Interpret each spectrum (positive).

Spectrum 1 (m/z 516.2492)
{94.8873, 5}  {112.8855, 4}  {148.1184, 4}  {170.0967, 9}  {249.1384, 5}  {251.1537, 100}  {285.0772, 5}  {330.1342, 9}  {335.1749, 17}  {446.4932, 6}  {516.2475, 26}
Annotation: By mass alone: 170.0967 C12H12N+. Tentative formulas, best first: C30H34N3O5+, score 0.32. Elutes at 333 s.

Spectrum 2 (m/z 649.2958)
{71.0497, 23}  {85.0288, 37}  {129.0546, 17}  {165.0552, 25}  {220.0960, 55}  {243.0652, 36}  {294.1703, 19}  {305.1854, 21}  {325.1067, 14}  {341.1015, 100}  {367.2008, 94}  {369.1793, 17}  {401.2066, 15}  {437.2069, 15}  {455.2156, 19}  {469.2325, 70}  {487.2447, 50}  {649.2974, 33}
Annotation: Mass differences fit C6H10O5 to 487.2447, C6H12O6 to 469.2325. By mass alone: 129.0546 C6H9O3+, 85.0288 C4H5O2+, 71.0497 C4H7O+. Elutes at 323 s.

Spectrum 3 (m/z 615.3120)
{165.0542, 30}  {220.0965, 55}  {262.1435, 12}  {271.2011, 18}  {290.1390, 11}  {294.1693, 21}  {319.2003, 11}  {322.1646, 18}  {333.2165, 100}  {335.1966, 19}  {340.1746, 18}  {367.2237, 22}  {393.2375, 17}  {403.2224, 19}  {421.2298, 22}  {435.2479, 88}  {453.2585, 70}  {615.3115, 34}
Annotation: Mass differences fit C6H10O5 to 453.2585, C6H12O6 to 435.2479. Tentative formulas, best first: C29H47N2O12+, score 0.16. Elutes at 329 s.

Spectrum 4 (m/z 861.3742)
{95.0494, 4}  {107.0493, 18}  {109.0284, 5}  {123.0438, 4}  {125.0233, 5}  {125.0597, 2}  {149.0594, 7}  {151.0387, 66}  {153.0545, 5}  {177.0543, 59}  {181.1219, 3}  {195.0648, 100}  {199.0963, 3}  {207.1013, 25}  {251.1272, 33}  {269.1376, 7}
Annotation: C40H61O20+; most likely C20H30O10 as [2M+H]+. No structure assigned. This ion alone may not settle the call. Elutes at 325 s.
Fragment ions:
269.1376: C14H21O5+
251.1272: C14H19O4+
207.1013: C12H15O3+
195.0648: C10H11O4+
177.0543: C10H9O3+
153.0545: C8H9O3+
151.0387: C8H7O3+
149.0594: C9H9O2+
125.0233: C6H5O3+
109.0284: C6H5O2+
107.0493: C7H7O+

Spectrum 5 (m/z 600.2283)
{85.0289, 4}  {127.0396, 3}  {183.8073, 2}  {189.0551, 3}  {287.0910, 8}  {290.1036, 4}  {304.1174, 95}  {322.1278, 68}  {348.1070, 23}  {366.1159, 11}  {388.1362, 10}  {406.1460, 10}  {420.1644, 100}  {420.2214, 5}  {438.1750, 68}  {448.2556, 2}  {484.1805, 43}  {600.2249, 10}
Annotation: C27H38NO14+; most likely C27H37NO14 as [M+H]+. No structure assigned. Elutes at 318 s.
Fragment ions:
600.2249: C27H38NO14+ (precursor)
484.1805: C22H30NO11+ (C5H8O3 lost)
438.1750: C21H28NO9+ (C6H10O5 lost)
420.2214: C19H34NO9+ (C8H4O5 lost)
420.1644: C21H26NO8+ (C6H12O6 lost)
366.1159: C14H22O11+•
348.1070: C17H18NO7+
322.1278: C16H20NO6+
304.1174: C16H18NO5+
287.0910: C16H15O5+
85.0289: C4H5O2+

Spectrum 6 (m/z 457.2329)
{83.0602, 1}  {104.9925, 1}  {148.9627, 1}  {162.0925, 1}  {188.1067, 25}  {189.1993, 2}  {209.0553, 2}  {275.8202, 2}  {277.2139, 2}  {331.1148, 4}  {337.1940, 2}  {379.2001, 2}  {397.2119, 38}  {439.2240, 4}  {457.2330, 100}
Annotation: [M+H]+ of C25H32N2O6, probably Vindoline, CCC12C=CCN3CCC4(c5ccc(OC)cc5N(C)C4C(O)(C(=O)OC)C1OC(C)=O)C32. Likely class: Plumeran-type alkaloids. Elutes at 328 s.
Fragment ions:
457.2330: C25H33N2O6+ (precursor)
439.2240: C25H31N2O5+ (H2O lost)
397.2119: C23H29N2O4+ (C2H4O2 lost)
379.2001: C23H27N2O3+ (C2H6O3 lost)
209.0553: C9H9N2O4+
188.1067: C12H14NO+
Structure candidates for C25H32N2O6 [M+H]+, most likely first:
Vindoline, CCC12C=CCN3CCC4(c5ccc(OC)cc5N(C)C4C(O)(C(=O)OC)C1OC(C)=O)C32 0.78
CCC12C=CCN3CCC4(c5cc(C)c(OC)cc5NC4C(O)(C(=O)OC)C1OC(C)=O)C32 0.07
not listed 0.15

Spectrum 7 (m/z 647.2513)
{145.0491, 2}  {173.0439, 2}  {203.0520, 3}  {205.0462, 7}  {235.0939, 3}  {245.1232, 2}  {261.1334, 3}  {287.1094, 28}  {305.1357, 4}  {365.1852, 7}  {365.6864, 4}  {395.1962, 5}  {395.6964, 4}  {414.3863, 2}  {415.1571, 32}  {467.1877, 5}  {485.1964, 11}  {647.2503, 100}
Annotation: Mass differences fit C6H10O5 to 485.1964, C6H12O6 to 467.1877. Elutes at 319 s.

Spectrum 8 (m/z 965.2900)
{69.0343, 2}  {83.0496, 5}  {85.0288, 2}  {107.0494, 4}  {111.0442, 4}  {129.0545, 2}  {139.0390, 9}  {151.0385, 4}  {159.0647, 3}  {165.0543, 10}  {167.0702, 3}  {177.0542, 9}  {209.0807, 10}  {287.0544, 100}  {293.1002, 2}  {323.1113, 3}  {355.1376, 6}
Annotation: Best ion formula, uncertain: C44H53O24+. Elutes at 320 s.
Fragment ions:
355.1376: C17H23O8+
287.0544: C15H11O6+
209.0807: C11H13O4+
177.0542: C10H9O3+
165.0543: C9H9O3+
139.0390: C7H7O3+
107.0494: C7H7O+
83.0496: C5H7O+

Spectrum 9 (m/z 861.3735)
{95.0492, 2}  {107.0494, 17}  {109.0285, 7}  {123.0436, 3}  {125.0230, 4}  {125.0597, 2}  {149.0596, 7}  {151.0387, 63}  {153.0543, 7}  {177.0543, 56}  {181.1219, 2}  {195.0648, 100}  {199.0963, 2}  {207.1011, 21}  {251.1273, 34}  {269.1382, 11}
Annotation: C40H61O20+; most likely C20H30O10 as [2M+H]+. No structure assigned. This ion alone may not settle the call. Elutes at 326 s.
Fragment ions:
269.1382: C14H21O5+
251.1273: C14H19O4+
207.1011: C12H15O3+
195.0648: C10H11O4+
177.0543: C10H9O3+
153.0543: C8H9O3+
151.0387: C8H7O3+
149.0596: C9H9O2+
109.0285: C6H5O2+
107.0494: C7H7O+

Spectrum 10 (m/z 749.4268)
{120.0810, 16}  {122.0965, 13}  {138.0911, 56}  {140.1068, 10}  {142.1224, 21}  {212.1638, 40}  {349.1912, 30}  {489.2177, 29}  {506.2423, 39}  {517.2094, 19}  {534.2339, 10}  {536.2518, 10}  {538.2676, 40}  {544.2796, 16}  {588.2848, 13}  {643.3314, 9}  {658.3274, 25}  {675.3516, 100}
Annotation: By mass alone: 140.1068 C8H14NO+, 122.0965 C8H12N+, 120.0810 C8H10N+. Often a marker: 120.0810 (phenylalanine immonium); isomers are possible. Elutes at 329 s.

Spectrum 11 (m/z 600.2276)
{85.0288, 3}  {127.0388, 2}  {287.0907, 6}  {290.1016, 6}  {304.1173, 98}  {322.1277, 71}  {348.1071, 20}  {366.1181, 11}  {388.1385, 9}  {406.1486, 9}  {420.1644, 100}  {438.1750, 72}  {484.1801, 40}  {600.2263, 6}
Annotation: C27H38NO14+; most likely C27H37NO14 as [M+H]+. No structure assigned. Elutes at 320 s.
Fragment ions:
600.2263: C27H38NO14+ (precursor)
484.1801: C22H30NO11+ (C5H8O3 lost)
438.1750: C21H28NO9+ (C6H10O5 lost)
420.1644: C21H26NO8+ (C6H12O6 lost)
406.1486: C20H24NO8+ (C7H14O6 lost)
388.1385: C20H22NO7+
366.1181: C17H20NO8+
348.1071: C17H18NO7+
322.1277: C16H20NO6+
304.1173: C16H18NO5+
290.1016: C15H16NO5+
287.0907: C16H15O5+

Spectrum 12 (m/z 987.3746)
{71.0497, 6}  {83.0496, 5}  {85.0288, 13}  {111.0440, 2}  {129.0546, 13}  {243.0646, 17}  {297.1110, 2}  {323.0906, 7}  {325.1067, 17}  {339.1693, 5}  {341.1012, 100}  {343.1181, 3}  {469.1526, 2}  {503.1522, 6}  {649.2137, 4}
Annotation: By mass alone: 129.0546 C6H9O3+, 85.0288 C4H5O2+, 71.0497 C4H7O+. Elutes at 322 s.

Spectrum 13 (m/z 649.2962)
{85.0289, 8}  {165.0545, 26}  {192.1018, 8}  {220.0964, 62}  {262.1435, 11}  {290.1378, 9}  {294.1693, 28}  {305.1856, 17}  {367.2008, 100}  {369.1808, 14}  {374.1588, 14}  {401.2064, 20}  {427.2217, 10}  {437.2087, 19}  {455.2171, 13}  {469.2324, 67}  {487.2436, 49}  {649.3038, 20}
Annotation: Mass differences fit C6H10O5 to 487.2436, C6H12O6 to 469.2324. By mass alone: 85.0289 C4H5O2+. Tentative formulas, best first: C32H45N2O12+, score 0.13. Elutes at 322 s.

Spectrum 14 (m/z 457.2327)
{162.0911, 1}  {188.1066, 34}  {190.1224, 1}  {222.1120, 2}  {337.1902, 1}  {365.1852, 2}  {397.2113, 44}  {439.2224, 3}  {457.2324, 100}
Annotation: [M+H]+ of C25H32N2O6, probably Vindoline, CCC12C=CCN3CCC4(c5ccc(OC)cc5N(C)C4C(O)(C(=O)OC)C1OC(C)=O)C32. Likely class: Plumeran-type alkaloids. Elutes at 327 s.
Fragment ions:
457.2324: C25H33N2O6+ (precursor)
439.2224: C25H31N2O5+ (H2O lost)
397.2113: C23H29N2O4+ (C2H4O2 lost)
222.1120: C12H16NO3+
188.1066: C12H14NO+
Structure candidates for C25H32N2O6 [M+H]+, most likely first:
Vindoline, CCC12C=CCN3CCC4(c5ccc(OC)cc5N(C)C4C(O)(C(=O)OC)C1OC(C)=O)C32 0.80
CCC12C=CCN3CCC4(c5cc(C)c(OC)cc5NC4C(O)(C(=O)OC)C1OC(C)=O)C32 0.07
not listed 0.13

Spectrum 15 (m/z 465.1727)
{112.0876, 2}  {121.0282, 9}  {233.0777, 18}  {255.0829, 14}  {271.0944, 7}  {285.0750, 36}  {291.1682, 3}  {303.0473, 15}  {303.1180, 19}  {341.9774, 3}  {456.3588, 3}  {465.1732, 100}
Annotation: Best ion formula, uncertain: C21H30NaO10+. Elutes at 329 s.
Fragment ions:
465.1732: C21H30NaO10+ (precursor)
303.0473: C13H12NaO7+ (C8H18O3 lost)
271.0944: C14H16NaO4+ (C7H14O6 lost)
255.0829: C10H16NaO6+
233.0777: C11H14NaO4+
121.0282: C7H5O2+
Structure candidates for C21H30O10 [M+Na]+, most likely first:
COC(=O)CCc1ccc2c(c1OC1OC(CO)C(O)C(O)C1O)CC(O)C(C)(C)O2 0.12
not listed 0.88

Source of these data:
Source: Catharanthus roseus
MS platform: Orbitrap Fusion
Setting: botanical garden, adult live plants
Material: flower
Title: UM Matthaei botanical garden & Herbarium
Tags: Plant peptides
